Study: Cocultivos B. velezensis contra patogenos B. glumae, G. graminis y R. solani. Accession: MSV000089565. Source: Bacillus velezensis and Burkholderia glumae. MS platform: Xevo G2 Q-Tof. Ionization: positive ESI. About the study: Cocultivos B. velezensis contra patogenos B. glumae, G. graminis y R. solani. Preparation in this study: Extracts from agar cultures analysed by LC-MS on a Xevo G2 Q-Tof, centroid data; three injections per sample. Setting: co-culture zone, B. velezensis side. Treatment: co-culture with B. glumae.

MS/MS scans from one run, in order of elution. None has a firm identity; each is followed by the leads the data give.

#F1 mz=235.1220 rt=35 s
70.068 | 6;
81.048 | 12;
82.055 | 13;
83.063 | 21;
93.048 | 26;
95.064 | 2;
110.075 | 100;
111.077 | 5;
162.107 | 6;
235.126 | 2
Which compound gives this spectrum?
The ion is C11H15N4O2+. A better scan would help confirm this. Much of the strong signal is not assigned to this ion.

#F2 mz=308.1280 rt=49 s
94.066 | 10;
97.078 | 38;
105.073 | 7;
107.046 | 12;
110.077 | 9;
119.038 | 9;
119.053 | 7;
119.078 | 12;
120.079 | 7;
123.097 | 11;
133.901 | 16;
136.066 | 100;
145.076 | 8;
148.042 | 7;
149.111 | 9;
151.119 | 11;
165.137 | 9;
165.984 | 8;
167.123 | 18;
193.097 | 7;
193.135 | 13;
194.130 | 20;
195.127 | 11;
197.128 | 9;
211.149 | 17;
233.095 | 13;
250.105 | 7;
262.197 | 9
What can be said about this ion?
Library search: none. No formula scored well. Mass differences fit C2H5NO2 to 233.095. Low-mass fragments fit 145.076 C9H9N2+, 94.066 C6H8N+.

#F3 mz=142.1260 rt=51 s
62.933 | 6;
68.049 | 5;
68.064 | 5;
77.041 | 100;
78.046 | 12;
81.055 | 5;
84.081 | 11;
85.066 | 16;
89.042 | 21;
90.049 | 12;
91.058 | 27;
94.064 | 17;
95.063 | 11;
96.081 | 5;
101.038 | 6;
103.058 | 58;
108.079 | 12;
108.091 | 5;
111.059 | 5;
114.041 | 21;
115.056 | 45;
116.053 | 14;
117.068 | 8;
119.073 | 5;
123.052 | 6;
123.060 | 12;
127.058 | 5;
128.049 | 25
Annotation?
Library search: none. No formula scored well.

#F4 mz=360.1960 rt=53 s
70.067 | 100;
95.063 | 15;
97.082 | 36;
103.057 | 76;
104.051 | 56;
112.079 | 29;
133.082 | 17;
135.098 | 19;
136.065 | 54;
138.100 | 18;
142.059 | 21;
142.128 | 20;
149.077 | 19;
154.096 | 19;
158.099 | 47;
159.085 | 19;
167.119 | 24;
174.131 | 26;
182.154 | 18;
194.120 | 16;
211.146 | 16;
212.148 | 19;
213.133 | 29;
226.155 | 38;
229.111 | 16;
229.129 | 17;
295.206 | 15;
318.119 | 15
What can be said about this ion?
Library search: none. No formula scored well. Low-mass fragments fit 167.119 C9H15N2O+, 104.051 C7H6N+.

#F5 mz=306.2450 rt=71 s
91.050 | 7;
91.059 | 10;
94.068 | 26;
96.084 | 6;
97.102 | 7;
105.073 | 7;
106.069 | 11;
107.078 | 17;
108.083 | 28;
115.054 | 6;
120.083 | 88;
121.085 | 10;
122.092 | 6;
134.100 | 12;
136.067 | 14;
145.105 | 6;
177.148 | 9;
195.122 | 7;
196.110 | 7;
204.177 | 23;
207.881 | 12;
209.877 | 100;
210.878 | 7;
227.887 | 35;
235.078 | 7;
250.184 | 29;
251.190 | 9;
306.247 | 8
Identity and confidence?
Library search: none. No formula scored well. Low-mass fragments fit 97.102 C7H13+.

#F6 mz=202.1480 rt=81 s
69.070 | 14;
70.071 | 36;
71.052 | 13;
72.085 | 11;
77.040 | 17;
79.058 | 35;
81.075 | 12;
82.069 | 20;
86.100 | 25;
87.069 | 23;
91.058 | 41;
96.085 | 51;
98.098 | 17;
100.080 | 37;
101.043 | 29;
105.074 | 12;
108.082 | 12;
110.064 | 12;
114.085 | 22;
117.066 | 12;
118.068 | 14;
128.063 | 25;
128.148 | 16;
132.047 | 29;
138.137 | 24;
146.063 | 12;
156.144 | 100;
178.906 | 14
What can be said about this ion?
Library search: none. No formula scored well. Mass differences fit C2H2O3 to 128.148.

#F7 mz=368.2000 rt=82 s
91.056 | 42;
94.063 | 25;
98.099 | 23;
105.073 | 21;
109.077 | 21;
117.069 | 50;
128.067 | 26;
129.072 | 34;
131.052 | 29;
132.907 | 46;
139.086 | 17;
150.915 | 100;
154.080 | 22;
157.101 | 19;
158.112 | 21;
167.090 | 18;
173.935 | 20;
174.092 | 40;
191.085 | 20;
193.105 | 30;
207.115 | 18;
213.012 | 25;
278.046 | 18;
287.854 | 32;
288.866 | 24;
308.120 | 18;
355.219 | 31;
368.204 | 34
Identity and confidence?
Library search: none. No formula scored well. Low-mass fragments fit 109.077 C6H9N2+.

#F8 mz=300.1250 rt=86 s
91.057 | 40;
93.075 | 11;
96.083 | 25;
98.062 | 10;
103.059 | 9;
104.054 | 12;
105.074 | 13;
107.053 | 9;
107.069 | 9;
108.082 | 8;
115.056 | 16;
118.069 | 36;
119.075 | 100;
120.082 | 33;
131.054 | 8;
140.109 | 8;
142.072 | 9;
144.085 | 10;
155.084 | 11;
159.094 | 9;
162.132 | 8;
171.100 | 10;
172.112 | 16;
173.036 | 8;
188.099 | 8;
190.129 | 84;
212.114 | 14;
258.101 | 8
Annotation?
Tentative composition C17H18NO4+. Much of the strong signal is not assigned to this ion.

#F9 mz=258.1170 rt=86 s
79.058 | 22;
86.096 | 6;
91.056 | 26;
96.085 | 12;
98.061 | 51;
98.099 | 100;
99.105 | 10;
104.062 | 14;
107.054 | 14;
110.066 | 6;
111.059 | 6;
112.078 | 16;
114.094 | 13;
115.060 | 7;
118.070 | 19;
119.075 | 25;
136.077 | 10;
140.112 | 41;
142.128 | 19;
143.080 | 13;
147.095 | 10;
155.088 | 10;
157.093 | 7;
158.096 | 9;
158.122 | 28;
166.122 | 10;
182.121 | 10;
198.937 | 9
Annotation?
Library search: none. No formula scored well. Low-mass fragments fit 136.077 C8H10NO+, 98.061 C5H8NO+, 91.056 C7H7+.

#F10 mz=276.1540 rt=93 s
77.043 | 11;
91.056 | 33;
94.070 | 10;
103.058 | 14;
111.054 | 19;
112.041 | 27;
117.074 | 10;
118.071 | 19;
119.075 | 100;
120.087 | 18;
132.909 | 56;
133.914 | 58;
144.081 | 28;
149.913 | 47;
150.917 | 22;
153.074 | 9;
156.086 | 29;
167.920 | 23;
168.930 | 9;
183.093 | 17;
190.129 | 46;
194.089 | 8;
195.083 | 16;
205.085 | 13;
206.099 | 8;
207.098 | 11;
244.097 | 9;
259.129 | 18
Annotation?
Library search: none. No formula scored well.

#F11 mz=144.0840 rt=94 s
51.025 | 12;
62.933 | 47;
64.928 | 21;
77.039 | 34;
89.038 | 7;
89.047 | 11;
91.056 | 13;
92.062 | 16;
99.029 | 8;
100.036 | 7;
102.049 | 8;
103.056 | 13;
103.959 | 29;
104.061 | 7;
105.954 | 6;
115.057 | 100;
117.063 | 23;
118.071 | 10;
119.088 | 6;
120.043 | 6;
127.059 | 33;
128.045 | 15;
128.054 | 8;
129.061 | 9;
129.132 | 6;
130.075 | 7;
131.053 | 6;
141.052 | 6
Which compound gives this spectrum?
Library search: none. No formula scored well. Low-mass fragments fit 103.056 C8H7+, 91.056 C7H7+.

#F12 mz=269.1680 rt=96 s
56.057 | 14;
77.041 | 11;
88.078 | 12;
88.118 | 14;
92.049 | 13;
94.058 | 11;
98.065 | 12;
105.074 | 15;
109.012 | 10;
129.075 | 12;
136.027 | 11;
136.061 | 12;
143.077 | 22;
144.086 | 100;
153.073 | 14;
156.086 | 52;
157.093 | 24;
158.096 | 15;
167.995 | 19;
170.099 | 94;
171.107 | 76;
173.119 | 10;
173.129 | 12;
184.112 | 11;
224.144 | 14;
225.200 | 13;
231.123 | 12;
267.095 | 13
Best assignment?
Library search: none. No formula scored well. Low-mass fragments fit 92.049 C6H6N+.

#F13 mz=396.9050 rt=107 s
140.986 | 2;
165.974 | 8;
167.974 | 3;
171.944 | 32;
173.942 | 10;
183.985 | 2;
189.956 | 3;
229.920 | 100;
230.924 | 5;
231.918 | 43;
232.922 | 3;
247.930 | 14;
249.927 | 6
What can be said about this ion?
Reads as inorganic or metal-containing ion. (p = 0.80)

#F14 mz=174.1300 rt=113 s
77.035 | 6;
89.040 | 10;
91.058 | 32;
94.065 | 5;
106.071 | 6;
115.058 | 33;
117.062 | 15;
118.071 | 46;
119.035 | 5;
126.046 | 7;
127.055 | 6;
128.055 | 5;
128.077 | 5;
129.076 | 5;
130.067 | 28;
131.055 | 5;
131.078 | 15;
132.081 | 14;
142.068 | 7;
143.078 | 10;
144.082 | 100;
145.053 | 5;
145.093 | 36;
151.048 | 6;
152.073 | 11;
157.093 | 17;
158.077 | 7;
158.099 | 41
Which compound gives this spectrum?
Likely formula C12H15N ([M+H]+, ion C12H16N+). Much of the strong signal is not assigned to this ion.

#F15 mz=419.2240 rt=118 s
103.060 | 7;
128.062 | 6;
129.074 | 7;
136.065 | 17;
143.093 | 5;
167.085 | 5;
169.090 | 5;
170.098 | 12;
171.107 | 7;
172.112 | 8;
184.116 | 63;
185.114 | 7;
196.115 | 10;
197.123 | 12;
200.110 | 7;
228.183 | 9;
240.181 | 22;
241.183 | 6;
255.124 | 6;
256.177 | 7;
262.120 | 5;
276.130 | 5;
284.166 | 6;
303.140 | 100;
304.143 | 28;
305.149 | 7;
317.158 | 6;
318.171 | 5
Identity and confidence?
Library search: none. No formula scored well. Low-mass fragments fit 170.098 C12H12N+, 143.093 C5H11N4O+.

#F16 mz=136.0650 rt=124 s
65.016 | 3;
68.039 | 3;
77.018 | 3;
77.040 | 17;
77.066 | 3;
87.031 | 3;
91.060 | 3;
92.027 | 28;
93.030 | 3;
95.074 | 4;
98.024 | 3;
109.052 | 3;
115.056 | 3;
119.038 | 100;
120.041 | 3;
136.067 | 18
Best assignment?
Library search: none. Formula candidates: C4H11ClN3+, score 0.09. Mass differences fit NH3 to 119.038.

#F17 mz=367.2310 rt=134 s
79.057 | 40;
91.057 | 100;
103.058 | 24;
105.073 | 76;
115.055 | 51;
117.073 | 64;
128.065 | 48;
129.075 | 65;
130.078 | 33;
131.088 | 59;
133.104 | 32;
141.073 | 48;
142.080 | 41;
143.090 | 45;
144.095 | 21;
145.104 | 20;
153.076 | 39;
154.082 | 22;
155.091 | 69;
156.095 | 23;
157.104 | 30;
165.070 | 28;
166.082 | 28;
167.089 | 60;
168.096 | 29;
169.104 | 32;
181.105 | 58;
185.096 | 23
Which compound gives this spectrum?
Tentative composition C24H31O3+. Much of the strong signal is not assigned to this ion.

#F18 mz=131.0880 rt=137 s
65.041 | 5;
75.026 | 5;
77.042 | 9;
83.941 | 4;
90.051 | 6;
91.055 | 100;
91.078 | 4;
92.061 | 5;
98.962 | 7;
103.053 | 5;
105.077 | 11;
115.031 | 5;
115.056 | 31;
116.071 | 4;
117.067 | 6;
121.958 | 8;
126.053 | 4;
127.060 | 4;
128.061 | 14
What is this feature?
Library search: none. No formula scored well. Low-mass fragments fit 115.056 C9H7+, 91.055 C7H7+.

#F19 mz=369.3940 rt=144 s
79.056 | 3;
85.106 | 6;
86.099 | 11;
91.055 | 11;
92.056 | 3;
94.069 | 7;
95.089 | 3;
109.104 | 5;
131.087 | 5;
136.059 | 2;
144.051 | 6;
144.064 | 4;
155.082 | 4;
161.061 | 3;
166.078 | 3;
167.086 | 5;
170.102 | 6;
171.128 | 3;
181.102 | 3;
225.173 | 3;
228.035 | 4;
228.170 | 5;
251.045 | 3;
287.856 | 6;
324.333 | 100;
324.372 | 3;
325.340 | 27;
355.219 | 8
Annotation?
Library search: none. No formula scored well. Low-mass fragments fit 131.087 C10H11+, 91.055 C7H7+.
